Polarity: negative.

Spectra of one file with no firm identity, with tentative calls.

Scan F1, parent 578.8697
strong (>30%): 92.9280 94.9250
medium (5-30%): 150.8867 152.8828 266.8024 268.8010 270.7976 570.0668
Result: Likely inorganic or metal-containing ion.

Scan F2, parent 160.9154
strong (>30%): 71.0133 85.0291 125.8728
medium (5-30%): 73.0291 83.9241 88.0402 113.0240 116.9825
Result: No annotation.

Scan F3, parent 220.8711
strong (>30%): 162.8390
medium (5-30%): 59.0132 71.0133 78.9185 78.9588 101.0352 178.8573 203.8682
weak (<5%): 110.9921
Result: Likely inorganic or metal-containing ion.

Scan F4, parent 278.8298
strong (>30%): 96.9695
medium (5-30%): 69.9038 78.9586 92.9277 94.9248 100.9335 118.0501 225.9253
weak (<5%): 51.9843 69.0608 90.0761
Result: Likely inorganic or metal-containing ion.

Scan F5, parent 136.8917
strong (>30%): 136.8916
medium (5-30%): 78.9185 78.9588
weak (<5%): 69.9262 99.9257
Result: Likely inorganic or metal-containing ion.

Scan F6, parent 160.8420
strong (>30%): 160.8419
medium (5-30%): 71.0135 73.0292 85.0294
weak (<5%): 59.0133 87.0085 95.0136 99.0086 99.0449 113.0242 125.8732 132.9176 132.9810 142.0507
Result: No annotation.

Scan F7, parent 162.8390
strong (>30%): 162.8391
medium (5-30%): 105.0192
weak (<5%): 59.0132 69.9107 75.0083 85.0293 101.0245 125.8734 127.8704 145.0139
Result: Unknown.

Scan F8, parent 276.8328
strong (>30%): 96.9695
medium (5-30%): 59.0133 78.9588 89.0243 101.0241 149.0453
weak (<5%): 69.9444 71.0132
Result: Likely inorganic or metal-containing ion.

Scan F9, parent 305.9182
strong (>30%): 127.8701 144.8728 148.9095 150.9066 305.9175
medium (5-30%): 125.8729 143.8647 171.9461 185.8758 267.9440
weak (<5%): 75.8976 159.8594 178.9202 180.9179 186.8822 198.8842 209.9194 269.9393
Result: Likely inorganic or metal-containing ion.

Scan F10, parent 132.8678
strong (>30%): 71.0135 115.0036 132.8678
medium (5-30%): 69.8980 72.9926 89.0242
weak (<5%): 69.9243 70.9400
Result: Unassigned.

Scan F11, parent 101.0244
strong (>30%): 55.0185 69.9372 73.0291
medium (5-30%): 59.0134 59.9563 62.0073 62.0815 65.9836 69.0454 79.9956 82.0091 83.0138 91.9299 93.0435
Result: Losses from the precursor: H2O to 83.0138, CO to 73.0291, C2H2O to 59.0134, CH2O2 to 55.0185. Fragment formulas: 83.0138 C4H3O2-, 73.0291 C3H5O2-, 55.0185 C3H3O-. Composition C4H5O3-; not identified further.

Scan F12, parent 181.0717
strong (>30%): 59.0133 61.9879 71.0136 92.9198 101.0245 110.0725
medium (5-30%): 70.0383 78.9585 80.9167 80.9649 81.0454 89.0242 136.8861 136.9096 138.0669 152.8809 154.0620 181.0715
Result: Composition C6H13O6-; not identified further. Much of the strong signal is not assigned to this ion.

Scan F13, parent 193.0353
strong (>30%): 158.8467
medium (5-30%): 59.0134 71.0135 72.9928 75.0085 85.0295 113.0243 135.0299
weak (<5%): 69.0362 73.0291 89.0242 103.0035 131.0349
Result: C6H9O7-; most likely C6H10O7 as [M-H]-. No structure assigned. Much of the strong signal is not assigned to this ion.

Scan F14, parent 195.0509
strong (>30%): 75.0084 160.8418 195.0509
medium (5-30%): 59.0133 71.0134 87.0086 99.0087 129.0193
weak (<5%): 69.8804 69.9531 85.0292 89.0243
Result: [M-H]- of C6H12O7; a weak lead is Gluconic acid, O=C(O)C(O)C(O)C(O)C(O)CO or something close to it.
Chance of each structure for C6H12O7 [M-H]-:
62% Gluconic acid, O=C(O)C(O)C(O)C(O)C(O)CO
5% 2,3,4,4,6-pentahydroxyhexanoic acid, O=C(O)C(O)C(O)C(O)(O)CCO
3% O=C(O)C(O)C(O)C(O)(CO)CO (in silico)
30% not listed

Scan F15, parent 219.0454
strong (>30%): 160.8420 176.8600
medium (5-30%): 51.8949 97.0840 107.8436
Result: Likely inorganic or metal-containing ion.
